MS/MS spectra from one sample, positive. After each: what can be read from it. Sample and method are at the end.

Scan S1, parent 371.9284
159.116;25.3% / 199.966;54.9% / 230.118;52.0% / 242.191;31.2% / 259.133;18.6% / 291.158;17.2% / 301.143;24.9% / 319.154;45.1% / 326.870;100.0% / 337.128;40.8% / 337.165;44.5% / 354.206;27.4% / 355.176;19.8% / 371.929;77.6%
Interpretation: Losses from the precursor: C2H7N to 326.870. By mass alone: 159.116 C12H15+. Observed at 4.3 min.

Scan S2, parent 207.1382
105.070;5.3% "C8H9+" / 107.086;8.7% "C8H11+" / 119.086;6.3% "C9H11+" / 121.101;5.7% / 122.060;39.6% / 147.117;11.4% "C11H15+" / 149.096;20.4% "C10H13O+" / 150.104;6.5% "C10H14O+•" / 162.091;6.7% / 165.127;8.4% "C11H17O+" / 179.106;7.7% "C11H15O2+" / 189.128;7.4% "C13H17O+" / 190.086;21.3% / 207.138;100.0% "C13H19O2+ (precursor)"
Interpretation: The ion is C13H19O2+. Estimated probability 1.00. Observed at 4.3 min.

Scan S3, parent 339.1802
109.065;14.0% "C7H9O+" / 145.101;8.4% "C11H13+" / 161.096;8.3% "C11H13O+" / 173.096;10.2% "C12H13O+" / 175.112;9.2% "C12H15O+" / 187.111;9.9% "C13H15O+" / 243.138;10.2% "C16H19O2+" / 275.129;8.3% / 285.149;12.2% "C18H21O3+" / 303.125;9.6% / 303.159;28.2% "C18H23O4+" / 321.135;18.1% / 321.171;22.9% "C18H25O5+" / 339.178;100.0% "C18H27O6+ (precursor)"
Interpretation: C18H27O6+; most likely C18H26O6 as [M+H]+. No structure assigned. Estimated probability 0.78. Observed at 4.5 min.

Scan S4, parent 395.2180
95.049;8.1% "C6H7O+" / 121.065;5.7% "C8H9O+" / 145.101;6.6% "C11H13+" / 147.092;6.7% "C9H11N2+" / 173.096;6.4% "C12H13O+" / 182.118;6.3% "C10H16NO2+" / 183.119;7.2% / 281.150;9.7% "C14H21N2O4+" / 359.144;10.4% / 359.186;6.1% / 360.148;7.5% / 377.158;14.2% / 378.158;11.6% / 395.215;100.0% "C20H31N2O6+ (precursor)"
Interpretation: The ion is C20H31N2O6+. This ion alone may not settle the call. Estimated probability 0.92. Observed at 4.8 min.

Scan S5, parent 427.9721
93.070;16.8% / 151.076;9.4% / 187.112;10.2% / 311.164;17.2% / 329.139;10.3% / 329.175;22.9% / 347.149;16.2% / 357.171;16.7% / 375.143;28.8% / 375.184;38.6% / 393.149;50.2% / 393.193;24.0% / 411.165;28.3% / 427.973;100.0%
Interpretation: By mass alone: 151.076 C9H11O2+, 93.070 C7H9+. Observed at 4.9 min.

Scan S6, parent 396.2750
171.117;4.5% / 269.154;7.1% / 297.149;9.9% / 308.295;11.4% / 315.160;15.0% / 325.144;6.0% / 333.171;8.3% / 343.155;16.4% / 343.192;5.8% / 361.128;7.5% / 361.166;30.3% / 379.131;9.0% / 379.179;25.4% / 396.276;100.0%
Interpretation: By mass alone: 171.117 C13H15+. Observed at 5.3 min.

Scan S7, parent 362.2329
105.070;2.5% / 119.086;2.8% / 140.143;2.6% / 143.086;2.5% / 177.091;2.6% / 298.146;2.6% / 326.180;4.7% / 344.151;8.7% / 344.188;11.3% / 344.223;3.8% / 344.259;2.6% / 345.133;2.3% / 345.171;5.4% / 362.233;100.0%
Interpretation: Tentative composition C21H32NO4+. Observed at 5.4 min.

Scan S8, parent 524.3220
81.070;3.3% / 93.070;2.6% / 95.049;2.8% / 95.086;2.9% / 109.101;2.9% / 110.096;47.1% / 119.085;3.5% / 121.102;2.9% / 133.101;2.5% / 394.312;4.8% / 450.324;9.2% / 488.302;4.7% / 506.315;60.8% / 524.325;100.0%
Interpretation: C28H46NO8+; most likely C28H45NO8 as [M+H]+. No structure assigned. Observed at 5.5 min.

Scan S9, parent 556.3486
93.070;17.4% "C7H9+" / 95.086;22.2% "C7H11+" / 105.070;14.0% "C8H9+" / 107.086;33.0% "C8H11+" / 109.065;16.5% "C7H9O+" / 119.085;18.4% "C9H11+" / 121.101;36.4% / 161.132;20.8% "C12H17+" / 165.091;14.7% "C10H13O2+" / 212.128;15.4% "C11H18NO3+" / 230.139;35.7% "C11H20NO4+" / 520.328;20.6% "C29H46NO7+" / 538.340;38.2% / 556.350;100.0% "C29H50NO9+ (precursor)"
Interpretation: The ion is C29H50NO9+. Estimated probability 0.97. Observed at 5.6 min.

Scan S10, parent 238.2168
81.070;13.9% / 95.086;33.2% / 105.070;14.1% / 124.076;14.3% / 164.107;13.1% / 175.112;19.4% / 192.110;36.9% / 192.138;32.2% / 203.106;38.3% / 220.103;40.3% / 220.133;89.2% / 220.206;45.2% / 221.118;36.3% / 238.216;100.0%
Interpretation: Tentative composition C15H28NO+. Observed at 5.6 min.

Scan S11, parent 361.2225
93.070;35.7% "C7H9+" / 95.086;56.0% "C7H11+" / 107.086;31.2% "C8H11+" / 119.086;29.8% "C9H11+" / 133.101;27.8% / 135.081;33.4% "C9H11O+" / 157.101;33.7% "C12H13+" / 159.081;34.0% "C11H11O+" / 255.139;28.2% / 297.148;50.2% / 315.159;52.7% / 325.181;37.5% / 343.154;100.0% / 343.192;57.7%
Interpretation: C18H33O7+; most likely C18H32O7 as [M+H]+. No structure assigned. This scan alone may not settle the call. Estimated probability 0.78. Observed at 5.9 min.

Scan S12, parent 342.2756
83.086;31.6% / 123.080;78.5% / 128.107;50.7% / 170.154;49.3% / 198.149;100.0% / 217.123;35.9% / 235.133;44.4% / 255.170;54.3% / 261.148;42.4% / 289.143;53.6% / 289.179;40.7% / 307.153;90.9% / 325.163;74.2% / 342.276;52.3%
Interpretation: The ion is C18H36N3O3+. This scan alone may not settle the call. Observed at 6.0 min.

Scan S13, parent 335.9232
197.968;25.1% "C8H7BrO+•" / 255.137;4.7% / 272.170;4.0% / 273.148;6.9% / 276.886;100.0% "C8H7Br2O+" / 283.133;4.7% / 293.912;37.3% "C8H10Br2NO+" / 300.164;4.9% / 301.143;16.3% / 301.179;5.6% / 318.140;4.5% / 318.172;9.2% / 319.153;17.9% / 335.922;11.3% "C10H12Br2NO2+ (precursor)"
Interpretation: C10H12Br2NO2+; most likely C10H11Br2NO2 as [M+H]+. No structure assigned. Estimated probability 0.83. Observed at 6.1 min.
Possible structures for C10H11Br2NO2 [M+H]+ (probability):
- 0.20 N-[2-(3,5-dibromo-4-hydroxyphenyl)ethyl]acetamide, CC(=O)NCCc1cc(Br)c(O)c(Br)c1
- 0.80 not listed

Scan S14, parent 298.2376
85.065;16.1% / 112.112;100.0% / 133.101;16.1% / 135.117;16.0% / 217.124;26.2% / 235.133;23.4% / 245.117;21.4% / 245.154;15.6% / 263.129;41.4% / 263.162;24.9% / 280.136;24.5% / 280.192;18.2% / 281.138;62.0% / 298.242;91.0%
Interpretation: By mass alone: 135.117 C10H15+, 112.112 C7H14N+, 85.065 C5H9O+. Observed at 6.1 min.

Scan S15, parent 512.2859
79.054;57.1% "C6H7+" / 81.034;100.0% "C5H5O+" / 91.054;62.0% "C7H7+" / 93.070;65.2% "C7H9+" / 95.049;41.8% "C6H7O+" / 105.070;76.0% "C8H9+" / 107.085;46.1% "C8H11+" / 117.070;41.8% "C9H9+" / 119.086;75.6% "C9H11+" / 133.101;78.9% / 141.055;69.4% "C7H9O3+" / 145.101;87.3% "C11H13+" / 163.112;90.1% "C11H15O+" / 459.240;97.9%
Interpretation: Tentative composition C26H42NO9+. Estimated probability 0.75. Observed at 6.1 min.

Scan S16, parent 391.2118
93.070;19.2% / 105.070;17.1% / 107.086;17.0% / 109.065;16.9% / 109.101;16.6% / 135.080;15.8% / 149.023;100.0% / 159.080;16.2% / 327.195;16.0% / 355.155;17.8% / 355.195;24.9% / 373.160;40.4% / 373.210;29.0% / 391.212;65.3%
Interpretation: Losses from the precursor: CH2O2 + H2O to 327.195. By mass alone: 135.080 C9H11O+, 109.101 C8H13+, 109.065 C7H9O+, 107.086 C8H11+, 105.070 C8H9+, 93.070 C7H9+. Observed at 6.2 min.

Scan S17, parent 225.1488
107.086;15.6% "C8H11+" / 109.101;37.0% "C8H13+" / 115.039;32.3% "C5H7O3+" / 121.101;13.3% / 123.080;12.3% "C8H11O+" / 149.096;11.0% "C10H13O+" / 151.075;100.0% "C9H11O2+" / 151.112;19.3% "C10H15O+" / 167.107;15.7% "C10H15O2+" / 179.107;18.6% "C11H15O2+" / 189.128;12.9% "C13H17O+" / 207.102;38.0% / 207.138;71.6% "C13H19O2+" / 225.148;99.0% "C13H21O3+ (precursor)"
Interpretation: C13H21O3+; most likely C13H20O3 as [M+H]+. No structure assigned. Estimated probability 0.77. Observed at 6.2 min.

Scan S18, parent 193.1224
91.054;51.4% "C7H7+" / 93.070;13.5% "C7H9+" / 97.065;23.6% "C6H9O+" / 99.044;43.6% "C5H7O2+" / 105.070;100.0% "C8H9+" / 107.086;19.4% "C8H11+" / 111.080;12.7% "C7H11O+" / 117.070;21.0% "C9H9+" / 133.101;68.6% / 135.080;34.5% "C9H11O+" / 147.117;17.7% "C11H15+" / 151.112;21.6% "C10H15O+" / 175.112;17.1% "C12H15O+" / 193.122;59.8% "C12H17O2+ (precursor)"
Interpretation: Likely Jasmonic acid, CCC=CCC1C(=O)CCC1CC(=O)O or a close isomer (C12H18O3, [M+H-H2O]+). Estimated probability 0.76. Observed at 6.3 min.
Possible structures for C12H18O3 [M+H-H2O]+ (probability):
- 0.44 Jasmonic acid, CCC=CCC1C(=O)CCC1CC(=O)O
- 0.56 not listed

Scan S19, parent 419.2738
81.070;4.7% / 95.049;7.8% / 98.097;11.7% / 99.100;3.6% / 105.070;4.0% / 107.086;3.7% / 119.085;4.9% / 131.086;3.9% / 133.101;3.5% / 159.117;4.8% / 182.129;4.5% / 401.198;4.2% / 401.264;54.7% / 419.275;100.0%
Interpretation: Losses from the precursor: H2O to 401.264. By mass alone: 159.117 C12H15+, 131.086 C10H11+, 119.085 C9H11+, 107.086 C8H11+, 105.070 C8H9+, 98.097 C6H12N+, 95.049 C6H7O+, 81.070 C6H9+. Observed at 6.6 min.

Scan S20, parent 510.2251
91.054;12.6% "C7H7+" / 93.070;11.9% "C7H9+" / 105.070;17.2% "C8H9+" / 117.070;14.9% "C9H9+" / 119.086;14.6% "C9H11+" / 133.065;27.1% "C9H9O+" / 159.080;13.2% "C11H11O+" / 201.091;14.3% "C13H13O2+" / 227.107;14.6% "C15H15O2+" / 245.117;29.1% "C15H17O3+" / 279.079;30.0% "C15H16ClO3+" / 343.171;11.4% "C24H23O2+" / 403.191;13.2% "C23H30ClNO3+•" / 475.187;100.0% "C26H32ClO6+"
Interpretation: Tentative composition C26H37ClNO7+. Estimated probability 0.53. Observed at 6.7 min.

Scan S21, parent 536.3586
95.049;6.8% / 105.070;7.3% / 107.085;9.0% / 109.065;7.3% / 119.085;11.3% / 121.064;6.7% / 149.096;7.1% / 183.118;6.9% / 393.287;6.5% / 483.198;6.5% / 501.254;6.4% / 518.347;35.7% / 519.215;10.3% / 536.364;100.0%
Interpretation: Losses from the precursor: H2O to 518.347. Ranked ion formulas (unconfirmed): C30H50NO7+ (score 0.94, explains 50%). The first would be C30H49NO7 as [M+H]+. If C30H50NO7+: main product ions: 518.347 C30H48NO6+, 183.118 C14H15+, 149.096 C10H13O+, 121.064 C8H9O+, 119.085 C9H11+, 109.065 C7H9O+, 107.085 C8H11+, 105.070 C8H9+, 95.049 C6H7O+. Observed at 6.7 min.

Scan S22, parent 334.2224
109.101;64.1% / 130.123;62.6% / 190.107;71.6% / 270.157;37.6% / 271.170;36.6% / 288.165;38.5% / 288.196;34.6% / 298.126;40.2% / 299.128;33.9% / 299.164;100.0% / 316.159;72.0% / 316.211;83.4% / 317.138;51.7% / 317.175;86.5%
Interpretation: The ion is C16H32NO6+. This scan alone may not settle the call. Observed at 6.8 min.

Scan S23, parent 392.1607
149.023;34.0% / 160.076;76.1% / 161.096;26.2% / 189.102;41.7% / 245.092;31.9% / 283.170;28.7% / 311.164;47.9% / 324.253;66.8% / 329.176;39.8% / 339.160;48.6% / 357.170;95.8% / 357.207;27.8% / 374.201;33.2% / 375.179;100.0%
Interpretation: Not annotated. Observed at 6.8 min.

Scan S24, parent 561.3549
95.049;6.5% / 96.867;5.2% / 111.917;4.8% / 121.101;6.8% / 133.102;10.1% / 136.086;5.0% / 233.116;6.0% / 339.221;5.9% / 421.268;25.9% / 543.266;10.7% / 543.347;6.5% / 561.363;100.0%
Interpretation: By mass alone: 95.049 C6H7O+. Observed at 6.9 min.

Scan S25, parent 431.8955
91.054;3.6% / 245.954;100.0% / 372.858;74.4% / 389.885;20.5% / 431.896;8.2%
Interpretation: Likely inorganic or metal-containing ion. Estimated probability 0.65. Observed at 6.9 min.

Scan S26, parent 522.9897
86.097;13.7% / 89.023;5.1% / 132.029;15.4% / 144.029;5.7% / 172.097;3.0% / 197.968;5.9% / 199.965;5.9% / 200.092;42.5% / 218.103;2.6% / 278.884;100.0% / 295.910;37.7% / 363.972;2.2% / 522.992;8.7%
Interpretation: By mass alone: 144.029 C5H6NO4+, 89.023 C3H5O3+, 86.097 C5H12N+. Observed at 7.1 min.

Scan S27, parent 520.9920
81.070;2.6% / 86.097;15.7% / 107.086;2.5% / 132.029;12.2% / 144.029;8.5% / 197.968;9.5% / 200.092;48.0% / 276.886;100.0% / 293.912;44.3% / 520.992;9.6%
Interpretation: By mass alone: 144.029 C5H6NO4+, 86.097 C5H12N+. Often a marker: 86.097 (leucine or isoleucine immonium); isomers are possible. Observed at 7.1 min.

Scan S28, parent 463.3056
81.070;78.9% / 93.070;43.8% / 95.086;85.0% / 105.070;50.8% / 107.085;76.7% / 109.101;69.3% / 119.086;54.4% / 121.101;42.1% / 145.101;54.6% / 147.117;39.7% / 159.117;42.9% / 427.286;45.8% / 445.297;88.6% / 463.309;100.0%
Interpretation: By mass alone: 159.117 C12H15+, 147.117 C11H15+, 145.101 C11H13+, 119.086 C9H11+, 109.101 C8H13+, 107.085 C8H11+, 105.070 C8H9+, 95.086 C7H11+, 93.070 C7H9+, 81.070 C6H9+. Observed at 7.6 min.

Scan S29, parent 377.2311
93.070;8.2% "C7H9+" / 95.086;8.9% "C7H11+" / 105.070;9.5% "C8H9+" / 109.101;11.4% "C8H13+" / 119.086;11.1% "C9H11+" / 133.101;9.3% / 145.101;9.6% "C11H13+" / 159.117;9.5% "C12H15+" / 161.097;7.0% "C11H13O+" / 313.179;12.9% / 341.173;7.8% / 359.182;21.2% / 359.221;10.8% / 377.231;100.0% "C20H34NaO5+ (precursor)"
Interpretation: C20H34NaO5+; most likely C20H34O5 as [M+Na]+. No structure assigned. This ion alone may not settle the call. Estimated probability 0.71. Observed at 7.6 min.

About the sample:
Source given for the study: environmental samples
MS platform: Q Exactive
Study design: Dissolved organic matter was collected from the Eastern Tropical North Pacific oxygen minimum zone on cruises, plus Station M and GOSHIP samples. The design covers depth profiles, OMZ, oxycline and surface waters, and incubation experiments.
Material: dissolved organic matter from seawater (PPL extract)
Extract: solid phase extraction (PPL), methanol
Method: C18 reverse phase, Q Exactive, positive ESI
Project: Lab ETNP 2017 and 2018
Repository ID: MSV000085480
